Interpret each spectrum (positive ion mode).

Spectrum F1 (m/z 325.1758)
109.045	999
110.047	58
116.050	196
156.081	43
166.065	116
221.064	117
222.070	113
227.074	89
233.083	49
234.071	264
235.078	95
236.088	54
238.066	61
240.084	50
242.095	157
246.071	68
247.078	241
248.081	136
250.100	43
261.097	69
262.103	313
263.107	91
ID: Likely Citalopram, CN(C)CCCC1(c2ccc(F)cc2)OCc2cc(C#N)ccc21 (C20H21FN2O, [M+H]+). Class: Benzene and substituted derivatives. Observed at 19.9 min.
Fragment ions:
- 262.103: C18H13FN+ (loss of C2H9NO)
- 250.100: C17H13FN+ (loss of C3H9NO)
- 242.095: C15H13FNO+ (loss of C5H9N)
- 238.066: C15H9FNO+ (piece *C1(c2ccc(F)cc2)OCc2cc(C#N)ccc21)
- 236.088: C16H11FN+ (loss of C4H11NO)
- 222.070: C15H9FN+
- 109.045: C7H6F+ fluorobenzyl
Candidates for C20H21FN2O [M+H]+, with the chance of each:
- 87% Citalopram, CN(C)CCCC1(c2ccc(F)cc2)OCc2cc(C#N)ccc21
- 13% not listed

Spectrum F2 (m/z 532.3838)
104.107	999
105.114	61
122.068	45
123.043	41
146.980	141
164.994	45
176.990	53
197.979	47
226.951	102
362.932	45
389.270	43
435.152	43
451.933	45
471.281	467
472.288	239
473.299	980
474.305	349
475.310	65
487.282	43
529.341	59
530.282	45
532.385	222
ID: Tentative composition C28H54NO8+. The call may need more than this one scan. Observed at 38.1 min.

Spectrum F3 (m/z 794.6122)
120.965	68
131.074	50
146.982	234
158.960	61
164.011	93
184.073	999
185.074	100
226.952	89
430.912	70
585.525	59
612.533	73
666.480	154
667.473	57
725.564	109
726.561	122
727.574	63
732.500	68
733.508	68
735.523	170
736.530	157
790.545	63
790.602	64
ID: Tentative composition C46H85NO7P+. Observed at 38.8 min.
Fragment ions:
- 736.530: C42H75NO7P+ (loss of C4H10)
- 735.523: C43H76O7P+ (loss of C3H9N)
- 667.473: C38H68O7P+
- 666.480: C38H69NO6P+
- 612.533: C40H70NO3+
- 585.525: C39H69O3+

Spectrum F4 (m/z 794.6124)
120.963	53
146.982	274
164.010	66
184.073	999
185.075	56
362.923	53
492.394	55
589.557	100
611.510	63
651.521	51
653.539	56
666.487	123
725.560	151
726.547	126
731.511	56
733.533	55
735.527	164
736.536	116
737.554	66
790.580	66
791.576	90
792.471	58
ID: Tentatively the lipid LPC 38:5 (C46H84NO7P, [M+H]+). Observed at 39.3 min.
Fragment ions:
- 735.527: C43H76O7P+ (loss of C3H9N)
- 726.547: C41H77NO7P+ (loss of C5H8)
- 666.487: C38H69NO6P+
- 589.557: C39H73O3+
- 184.073: C5H15NO4P+
- 164.010: C4H7NO4P+
- 146.982: C4H4O4P+

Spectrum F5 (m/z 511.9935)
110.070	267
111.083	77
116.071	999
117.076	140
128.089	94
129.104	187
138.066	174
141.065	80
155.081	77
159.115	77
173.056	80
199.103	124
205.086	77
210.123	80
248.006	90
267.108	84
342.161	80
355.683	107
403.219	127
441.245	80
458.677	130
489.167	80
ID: Tentative composition C18H20Br2N5O3+. Observed at 13.0 min.
Fragment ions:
- 210.123: C10H16N3O2+
- 205.086: C12H13O3+
- 159.115: C12H15+
- 155.081: C7H11N2O2+
- 141.065: C6H9N2O2+
- 138.066: C6H8N3O+
- 116.071: C5H10NO2+
- 110.070: C5H8N3+
Candidates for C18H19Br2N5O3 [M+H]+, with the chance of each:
- 6% CC(ON=C1c2ncncc2-c2c(O)c(Br)cc(Br)c21)C(=O)NCCN(C)C (in silico)
- 4% CC(ON=C1c2ncncc2-c2cc(Br)c(O)c(Br)c21)C(=O)NCCN(C)C (in silico)
- 90% not listed

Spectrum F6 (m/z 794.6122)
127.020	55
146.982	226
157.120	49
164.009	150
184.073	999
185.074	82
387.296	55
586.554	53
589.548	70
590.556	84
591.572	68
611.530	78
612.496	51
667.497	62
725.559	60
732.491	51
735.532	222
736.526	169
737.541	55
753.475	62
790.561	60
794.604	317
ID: Tentative composition C46H85NO7P+. Observed at 40.8 min.
Fragment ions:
- 794.604: precursor
- 737.541: C43H78O7P+ (loss of C3H7N)
- 736.526: C42H75NO7P+ (loss of C4H10)
- 735.532: C43H76O7P+ (loss of C3H9N)
- 667.497: C39H72O6P+
- 591.572: C39H75O3+
- 586.554: C39H72NO2+
- 164.009: C4H7NO4P+
- 157.120: C9H17O2+

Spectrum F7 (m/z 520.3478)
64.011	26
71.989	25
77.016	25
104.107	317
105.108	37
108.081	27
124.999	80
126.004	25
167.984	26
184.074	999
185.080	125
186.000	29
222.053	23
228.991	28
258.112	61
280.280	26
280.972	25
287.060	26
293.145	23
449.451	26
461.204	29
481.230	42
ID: Ion C26H51NO7P+, likely [M+H]+ of C26H50NO7P; structure open. Class: Glycerophospholipids. Observed at 30.8 min.
Fragment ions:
- 124.999: C2H6O4P+
- 104.107: C5H14NO+

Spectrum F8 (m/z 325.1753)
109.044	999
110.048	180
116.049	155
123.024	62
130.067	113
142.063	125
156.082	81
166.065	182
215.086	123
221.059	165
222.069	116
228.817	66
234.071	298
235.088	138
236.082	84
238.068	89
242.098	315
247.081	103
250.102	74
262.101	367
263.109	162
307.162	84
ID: Tentatively Citalopram, CN(C)CCCC1(c2ccc(F)cc2)OCc2cc(C#N)ccc21 (C20H21FN2O, [M+H]+). Class: Benzene and substituted derivatives. Observed at 19.5 min.
Fragment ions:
- 307.162: C20H20FN2+ (loss of H2O)
- 262.101: C18H13FN+ (loss of C2H9NO)
- 250.102: C17H13FN+ (loss of C3H9NO)
- 242.098: C15H13FNO+ (loss of C5H9N)
- 238.068: C15H9FNO+ (loss of C5H13N)
- 235.088: C15H11N2O+ (loss of C5H11F)
- 222.069: C15H9FN+
- 142.063: C10H8N+
- 130.067: C6H9FNO+
- 109.044: C7H6F+
Candidates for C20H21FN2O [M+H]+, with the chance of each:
- 56% Citalopram, CN(C)CCCC1(c2ccc(F)cc2)OCc2cc(C#N)ccc21
- 44% not listed

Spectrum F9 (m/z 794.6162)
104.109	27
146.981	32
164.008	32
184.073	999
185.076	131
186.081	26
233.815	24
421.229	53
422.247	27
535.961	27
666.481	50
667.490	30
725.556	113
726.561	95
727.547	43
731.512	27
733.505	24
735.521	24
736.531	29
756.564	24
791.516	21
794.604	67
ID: Ion C46H85NO7P+, likely [M+H]+ of C46H84NO7P; structure open. Class: Glycerophospholipids. Observed at 34.7 min.
Fragment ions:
- 794.604: precursor
- 666.481: C38H69NO6P+

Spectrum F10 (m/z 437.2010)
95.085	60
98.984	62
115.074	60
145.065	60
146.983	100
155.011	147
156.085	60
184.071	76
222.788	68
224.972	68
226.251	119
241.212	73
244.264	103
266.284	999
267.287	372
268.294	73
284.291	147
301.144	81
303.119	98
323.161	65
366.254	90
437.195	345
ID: Tentative composition C20H29N4O7+. The call may need more than this one scan. Much of the strong signal is not assigned to this ion. Observed at 32.9 min.

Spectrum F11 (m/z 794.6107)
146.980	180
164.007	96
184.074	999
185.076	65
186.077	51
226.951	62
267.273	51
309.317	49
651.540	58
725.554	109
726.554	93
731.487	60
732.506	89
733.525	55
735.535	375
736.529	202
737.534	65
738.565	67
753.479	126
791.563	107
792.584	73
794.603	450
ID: Tentative composition C46H85NO7P+. Observed at 40.0 min.
Fragment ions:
- 794.603: precursor
- 736.529: C42H75NO7P+ (loss of C4H10)
- 735.535: C43H76O7P+ (loss of C3H9N)
- 726.554: C45H77NO4P+ (loss of CH8O3)
- 309.317: C21H41O+

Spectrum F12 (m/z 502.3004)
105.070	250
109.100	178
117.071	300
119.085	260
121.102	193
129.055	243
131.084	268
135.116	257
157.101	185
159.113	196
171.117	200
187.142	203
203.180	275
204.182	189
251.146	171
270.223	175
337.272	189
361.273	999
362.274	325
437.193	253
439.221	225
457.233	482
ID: Tentative composition C25H44NO9+. The call may need more than this one scan. Observed at 30.5 min.
Fragment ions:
- 361.273: C23H37O3+
- 337.272: C21H37O3+
- 270.223: C19H28N+
- 251.146: C11H23O6+
- 203.180: C15H23+
- 171.117: C13H15+
- 157.101: C12H13+
- 135.116: C10H15+
- 131.084: C10H11+
- 129.055: C6H9O3+
- 121.102: C9H13+
- 119.085: C9H11+
- 117.071: C9H9+
- 109.100: C8H13+
- 105.070: C8H9+

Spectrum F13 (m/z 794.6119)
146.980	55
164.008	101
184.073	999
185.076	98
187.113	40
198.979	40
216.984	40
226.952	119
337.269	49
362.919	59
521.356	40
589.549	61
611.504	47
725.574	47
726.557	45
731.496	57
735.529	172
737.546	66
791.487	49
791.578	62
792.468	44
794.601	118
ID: Tentatively the lipid PC O-38:5 (C46H84NO7P, [M+H]+). A better scan would help confirm this. Observed at 41.7 min.
Fragment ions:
- 794.601: precursor
- 737.546: C43H78O7P+ (loss of C3H7N)
- 735.529: C43H76O7P+ (loss of C3H9N)
- 521.356: C27H54O7P+
- 337.269: C21H37O3+
- 198.979: C7H4O5P+
- 187.113: C13H15O+

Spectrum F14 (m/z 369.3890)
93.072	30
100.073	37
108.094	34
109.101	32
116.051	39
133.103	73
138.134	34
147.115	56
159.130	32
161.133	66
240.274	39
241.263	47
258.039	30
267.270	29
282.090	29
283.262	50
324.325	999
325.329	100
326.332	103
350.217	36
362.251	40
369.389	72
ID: Tentative composition C23H49N2O+. Observed at 28.3 min.
Fragment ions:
- 324.325: C21H42NO+ (loss of C2H7N)
- 241.263: C15H33N2+
- 161.133: C12H17+
- 147.115: C11H15+
Candidates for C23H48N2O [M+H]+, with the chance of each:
- 33% Stearamidopropyl dimethylamine, CCCCCCCCCCCCCCCCCC(=O)NCCCN(C)C
- 16% N-[3-(dimethylamino)propyl]-16-methylheptadecanamide, CC(C)CCCCCCCCCCCCCCC(=O)NCCCN(C)C
- 3% N-[1-(dimethylamino)propan-2-yl]octadecanamide, CCCCCCCCCCCCCCCCCC(=O)NC(C)CN(C)C
- 48% not listed

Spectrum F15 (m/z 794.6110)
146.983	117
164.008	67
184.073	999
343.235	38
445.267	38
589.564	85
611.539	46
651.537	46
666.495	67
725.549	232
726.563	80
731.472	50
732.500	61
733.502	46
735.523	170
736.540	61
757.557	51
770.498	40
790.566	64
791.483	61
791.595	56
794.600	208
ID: Ion C46H85NO7P+, likely [M+H]+ of C46H84NO7P; structure open. Observed at 38.1 min.
Fragment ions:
- 794.600: precursor
- 735.523: C43H76O7P+ (loss of C3H9N)
- 725.549: C42H78O7P+ (loss of C4H7N)
- 611.539: C41H71O3+
- 164.008: C4H7NO4P+
- 146.983: C4H4O4P+

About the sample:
Organism: Homo sapiens
Mass spectrometer: maXis
Study design: Sputum samples from people with cystic fibrosis are compared with samples from non-CF (healthy) individuals by LC-MS/MS on a maXis instrument. The design supports a comparison of disease groups.
This injection: method: maXis instrument, HPLC; clinical group: cystic fibrosis; material: sputum
Data set: CF sputum HPLC CF v non-CF maxis
